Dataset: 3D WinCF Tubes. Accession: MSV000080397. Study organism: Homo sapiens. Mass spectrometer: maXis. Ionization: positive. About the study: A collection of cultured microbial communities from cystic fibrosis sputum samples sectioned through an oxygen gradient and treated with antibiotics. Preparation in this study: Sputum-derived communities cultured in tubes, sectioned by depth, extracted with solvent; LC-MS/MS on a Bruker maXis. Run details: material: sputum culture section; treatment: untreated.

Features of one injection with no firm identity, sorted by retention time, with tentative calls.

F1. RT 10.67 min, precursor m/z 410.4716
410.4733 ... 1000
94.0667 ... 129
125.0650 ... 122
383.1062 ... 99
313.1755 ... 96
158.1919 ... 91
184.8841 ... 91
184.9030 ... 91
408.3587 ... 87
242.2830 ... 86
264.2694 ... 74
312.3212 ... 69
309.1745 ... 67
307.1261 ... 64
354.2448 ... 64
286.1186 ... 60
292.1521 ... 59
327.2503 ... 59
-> Best ion formula, uncertain: C28H60N+.

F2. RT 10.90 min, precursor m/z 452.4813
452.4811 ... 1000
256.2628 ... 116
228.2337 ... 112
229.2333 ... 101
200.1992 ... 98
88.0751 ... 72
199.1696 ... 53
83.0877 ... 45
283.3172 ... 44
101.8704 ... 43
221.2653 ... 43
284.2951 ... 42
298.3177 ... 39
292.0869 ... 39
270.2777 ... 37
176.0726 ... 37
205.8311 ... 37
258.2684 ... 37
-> Main product ions: 256.2628 C16H34NO+, 200.1992 C12H26NO+, 88.0751 C4H10NO+. Best ion formula, uncertain: C30H62NO+.

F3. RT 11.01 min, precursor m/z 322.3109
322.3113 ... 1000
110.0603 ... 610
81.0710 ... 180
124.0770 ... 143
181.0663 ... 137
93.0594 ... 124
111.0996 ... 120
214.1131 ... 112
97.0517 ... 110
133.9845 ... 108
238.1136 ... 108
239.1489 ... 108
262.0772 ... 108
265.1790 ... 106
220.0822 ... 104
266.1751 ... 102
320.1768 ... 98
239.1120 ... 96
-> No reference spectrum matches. Candidate ion formulas, none certain: C21H40NO+ 0.15. Small ions: 81.0710 C6H9+.

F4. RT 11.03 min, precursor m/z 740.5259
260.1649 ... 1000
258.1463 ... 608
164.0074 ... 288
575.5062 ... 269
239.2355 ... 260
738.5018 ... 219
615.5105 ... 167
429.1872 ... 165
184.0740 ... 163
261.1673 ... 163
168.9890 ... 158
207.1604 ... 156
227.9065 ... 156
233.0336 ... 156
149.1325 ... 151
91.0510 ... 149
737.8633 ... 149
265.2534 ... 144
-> Best ion formula, uncertain: C39H76NNaO8P+. A better scan would help confirm this. Estimated probability 0.70.

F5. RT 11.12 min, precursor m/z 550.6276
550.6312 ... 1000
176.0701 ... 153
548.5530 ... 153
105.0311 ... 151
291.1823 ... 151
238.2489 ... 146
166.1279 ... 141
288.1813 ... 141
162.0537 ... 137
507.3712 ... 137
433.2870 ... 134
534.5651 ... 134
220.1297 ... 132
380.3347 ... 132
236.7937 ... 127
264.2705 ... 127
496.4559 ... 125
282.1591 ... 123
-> Best ion formula, uncertain: C38H80N+. Much of the strong signal is not assigned to this ion.

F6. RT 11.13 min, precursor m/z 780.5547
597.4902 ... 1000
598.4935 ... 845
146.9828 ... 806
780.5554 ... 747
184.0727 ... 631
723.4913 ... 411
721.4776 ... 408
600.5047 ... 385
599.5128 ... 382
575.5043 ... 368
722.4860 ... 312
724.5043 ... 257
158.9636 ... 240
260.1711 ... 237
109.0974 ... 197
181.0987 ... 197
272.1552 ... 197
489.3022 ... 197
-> Likely the lipid PC 36:5 (C44H78NO8P, [M+H]+). Estimated probability 0.75.

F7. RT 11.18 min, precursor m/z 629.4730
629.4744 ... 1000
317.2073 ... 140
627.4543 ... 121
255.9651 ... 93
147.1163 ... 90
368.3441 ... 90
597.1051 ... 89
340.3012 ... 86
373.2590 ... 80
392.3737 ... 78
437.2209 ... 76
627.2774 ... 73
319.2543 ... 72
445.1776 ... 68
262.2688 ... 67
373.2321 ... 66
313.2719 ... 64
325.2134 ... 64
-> Best ion formula, uncertain: C37H66NaO6+. Another ion of the same compound would help confirm this.

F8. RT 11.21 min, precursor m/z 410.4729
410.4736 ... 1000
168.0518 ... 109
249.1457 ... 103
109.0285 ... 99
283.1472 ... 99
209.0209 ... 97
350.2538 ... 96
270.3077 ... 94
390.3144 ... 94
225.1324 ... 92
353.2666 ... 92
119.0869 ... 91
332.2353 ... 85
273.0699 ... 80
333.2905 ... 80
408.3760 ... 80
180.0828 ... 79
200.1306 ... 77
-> Best ion formula, uncertain: C28H60N+. A better scan would help confirm this.

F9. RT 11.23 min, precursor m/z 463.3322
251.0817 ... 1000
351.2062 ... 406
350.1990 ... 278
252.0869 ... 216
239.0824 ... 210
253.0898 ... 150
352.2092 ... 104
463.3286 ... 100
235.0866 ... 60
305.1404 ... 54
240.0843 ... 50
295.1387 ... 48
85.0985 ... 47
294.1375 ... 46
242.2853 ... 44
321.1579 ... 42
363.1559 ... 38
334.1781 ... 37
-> Tentatively 1,4-bis(octylamino)anthracene-9,10-dione, CCCCCCCCNc1ccc(NCCCCCCCC)c2c1C(=O)c1ccccc1C2=O or a related isomer (C30H42N2O2, [M+H]+). Class: Anthracenes. Estimated probability 0.52.
Chance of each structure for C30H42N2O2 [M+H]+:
  30% 1,4-bis(2-ethylhexylamino)anthracene-9,10-dione, CCCCC(CC)CNc1ccc(NCC(CC)CCCC)c2c1C(=O)c1ccccc1C2=O
  15% 1,4-bis(octylamino)anthracene-9,10-dione, CCCCCCCCNc1ccc(NCCCCCCCC)c2c1C(=O)c1ccccc1C2=O
  55% not listed

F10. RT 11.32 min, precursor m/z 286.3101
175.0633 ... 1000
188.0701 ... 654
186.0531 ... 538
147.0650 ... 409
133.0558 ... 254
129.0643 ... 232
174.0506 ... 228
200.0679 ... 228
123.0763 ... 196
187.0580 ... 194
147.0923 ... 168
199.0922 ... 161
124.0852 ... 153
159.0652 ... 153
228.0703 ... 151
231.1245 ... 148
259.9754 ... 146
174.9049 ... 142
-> Best ion formula, uncertain: C18H40NO+. Much of the strong signal is not assigned to this ion.

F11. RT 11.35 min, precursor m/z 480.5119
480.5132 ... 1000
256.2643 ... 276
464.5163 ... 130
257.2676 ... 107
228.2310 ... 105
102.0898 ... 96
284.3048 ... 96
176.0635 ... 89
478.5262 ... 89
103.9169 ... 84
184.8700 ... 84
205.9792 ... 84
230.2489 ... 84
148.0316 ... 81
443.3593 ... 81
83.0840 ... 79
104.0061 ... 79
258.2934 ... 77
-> Best ion formula, uncertain: C32H66NO+. A better scan would help confirm this.

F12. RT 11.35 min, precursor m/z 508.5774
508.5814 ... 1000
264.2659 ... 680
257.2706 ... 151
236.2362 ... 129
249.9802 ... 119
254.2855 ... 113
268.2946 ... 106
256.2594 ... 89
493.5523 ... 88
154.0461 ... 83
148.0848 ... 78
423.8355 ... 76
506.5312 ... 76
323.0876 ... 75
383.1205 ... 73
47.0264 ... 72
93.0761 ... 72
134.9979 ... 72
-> Best ion formula, uncertain: C35H74N+. A better scan would help confirm this.

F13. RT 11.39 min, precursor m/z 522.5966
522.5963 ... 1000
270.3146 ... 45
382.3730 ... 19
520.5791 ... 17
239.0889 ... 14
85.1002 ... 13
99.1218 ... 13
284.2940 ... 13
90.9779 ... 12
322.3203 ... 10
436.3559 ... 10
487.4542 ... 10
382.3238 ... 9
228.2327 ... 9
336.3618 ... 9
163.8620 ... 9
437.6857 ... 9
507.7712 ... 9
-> Fragment formulas: 270.3146 C18H40N+, 85.1002 C6H13+. Best ion formula, uncertain: C36H76N+.

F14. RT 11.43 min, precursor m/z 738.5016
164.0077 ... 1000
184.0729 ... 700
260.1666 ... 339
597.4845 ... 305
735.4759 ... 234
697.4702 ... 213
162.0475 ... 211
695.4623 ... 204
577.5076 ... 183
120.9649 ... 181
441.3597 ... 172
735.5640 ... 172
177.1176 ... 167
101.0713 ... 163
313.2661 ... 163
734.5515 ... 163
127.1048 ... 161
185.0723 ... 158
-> Best ion formula, uncertain: C39H74NNaO8P+. Estimated probability 0.58.

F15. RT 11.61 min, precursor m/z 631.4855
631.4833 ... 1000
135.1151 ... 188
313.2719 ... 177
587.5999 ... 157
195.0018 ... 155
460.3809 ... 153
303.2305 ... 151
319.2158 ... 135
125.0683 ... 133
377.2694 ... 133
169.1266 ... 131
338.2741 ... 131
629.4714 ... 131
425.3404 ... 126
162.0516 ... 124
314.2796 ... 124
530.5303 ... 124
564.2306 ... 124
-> Best ion formula, uncertain: C37H68NaO6+. Another ion of the same compound would help confirm this.

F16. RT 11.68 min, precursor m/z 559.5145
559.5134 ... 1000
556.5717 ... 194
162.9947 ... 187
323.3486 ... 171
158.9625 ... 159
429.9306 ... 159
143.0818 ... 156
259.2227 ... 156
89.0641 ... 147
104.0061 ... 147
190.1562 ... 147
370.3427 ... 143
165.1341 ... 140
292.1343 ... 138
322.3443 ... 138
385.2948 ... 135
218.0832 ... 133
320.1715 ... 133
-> Best ion formula, uncertain: C34H68N2NaO2+. Another ion of the same compound would help confirm this. Much of the strong signal is not assigned to this ion.

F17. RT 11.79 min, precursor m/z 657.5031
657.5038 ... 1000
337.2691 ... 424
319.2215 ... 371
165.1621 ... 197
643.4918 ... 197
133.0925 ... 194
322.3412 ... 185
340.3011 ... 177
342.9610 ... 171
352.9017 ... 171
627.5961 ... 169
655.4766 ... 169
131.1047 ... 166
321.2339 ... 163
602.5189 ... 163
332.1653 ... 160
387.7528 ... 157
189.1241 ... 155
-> Best ion formula, uncertain: C39H70NaO6+. Another ion of the same compound would help confirm this. Much of the strong signal is not assigned to this ion.

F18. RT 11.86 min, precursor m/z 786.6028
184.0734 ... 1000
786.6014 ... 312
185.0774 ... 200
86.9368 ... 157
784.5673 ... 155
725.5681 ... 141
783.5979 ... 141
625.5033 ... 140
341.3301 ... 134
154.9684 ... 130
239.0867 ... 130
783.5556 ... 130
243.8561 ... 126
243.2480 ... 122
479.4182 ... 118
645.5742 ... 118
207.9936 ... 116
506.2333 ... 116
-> Best ion formula, uncertain: C44H85NO8P+.

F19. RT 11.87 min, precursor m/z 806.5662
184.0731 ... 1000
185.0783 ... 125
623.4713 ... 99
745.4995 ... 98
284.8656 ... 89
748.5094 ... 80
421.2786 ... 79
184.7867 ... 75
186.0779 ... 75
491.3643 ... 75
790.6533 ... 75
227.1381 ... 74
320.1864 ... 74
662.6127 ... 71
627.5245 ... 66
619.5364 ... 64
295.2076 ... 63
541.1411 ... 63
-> Likely the lipid PC 38:6 (C46H80NO8P, [M+H]+). Estimated probability 0.75.

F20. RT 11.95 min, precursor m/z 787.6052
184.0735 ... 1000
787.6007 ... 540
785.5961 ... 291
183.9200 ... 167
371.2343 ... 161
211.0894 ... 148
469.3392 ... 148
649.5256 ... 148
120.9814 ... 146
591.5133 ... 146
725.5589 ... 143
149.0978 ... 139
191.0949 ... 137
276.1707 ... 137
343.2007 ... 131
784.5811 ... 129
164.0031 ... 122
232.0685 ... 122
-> Best ion formula, uncertain: C44H85NO8P+. What was isolated is the M+1 isotope of that ion. Estimated probability 0.51.

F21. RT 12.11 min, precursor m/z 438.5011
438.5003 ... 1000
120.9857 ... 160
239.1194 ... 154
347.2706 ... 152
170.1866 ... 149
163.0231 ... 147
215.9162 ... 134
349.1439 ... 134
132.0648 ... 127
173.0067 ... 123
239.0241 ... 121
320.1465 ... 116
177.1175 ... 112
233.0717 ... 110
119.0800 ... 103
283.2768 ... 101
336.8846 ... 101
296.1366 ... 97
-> Best ion formula, uncertain: C30H64N+. A better scan would help confirm this. Much of the strong signal is not assigned to this ion.

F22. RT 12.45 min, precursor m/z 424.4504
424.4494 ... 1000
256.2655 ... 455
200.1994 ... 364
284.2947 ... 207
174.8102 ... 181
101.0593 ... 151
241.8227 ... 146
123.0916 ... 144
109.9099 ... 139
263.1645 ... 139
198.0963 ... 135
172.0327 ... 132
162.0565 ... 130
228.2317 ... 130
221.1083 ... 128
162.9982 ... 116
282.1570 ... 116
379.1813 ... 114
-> Best ion formula, uncertain: C28H58NO+. A better scan would help confirm this.

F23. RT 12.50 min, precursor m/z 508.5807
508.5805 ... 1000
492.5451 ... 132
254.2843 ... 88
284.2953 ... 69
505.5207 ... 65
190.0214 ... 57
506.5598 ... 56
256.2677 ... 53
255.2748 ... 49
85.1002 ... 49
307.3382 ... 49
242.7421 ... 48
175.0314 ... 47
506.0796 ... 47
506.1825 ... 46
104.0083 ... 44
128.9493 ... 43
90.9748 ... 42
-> Peaks explained: 492.5451 C34H70N+, 254.2843 C17H36N+, 85.1002 C6H13+. Best ion formula, uncertain: C35H74N+.

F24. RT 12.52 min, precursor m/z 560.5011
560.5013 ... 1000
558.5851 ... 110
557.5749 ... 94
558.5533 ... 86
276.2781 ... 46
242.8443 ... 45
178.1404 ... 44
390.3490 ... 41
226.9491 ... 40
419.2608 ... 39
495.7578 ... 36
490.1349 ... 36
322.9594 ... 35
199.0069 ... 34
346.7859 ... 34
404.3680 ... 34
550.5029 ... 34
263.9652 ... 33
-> The ion is C34H67NNaO3+. Another ion of the same compound would help confirm this.

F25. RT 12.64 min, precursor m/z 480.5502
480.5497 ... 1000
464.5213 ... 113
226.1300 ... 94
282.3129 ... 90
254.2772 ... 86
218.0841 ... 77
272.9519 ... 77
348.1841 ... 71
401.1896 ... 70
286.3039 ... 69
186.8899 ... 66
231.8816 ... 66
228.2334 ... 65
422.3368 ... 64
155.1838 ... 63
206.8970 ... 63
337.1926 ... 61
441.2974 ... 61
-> Best ion formula, uncertain: C33H70N+.
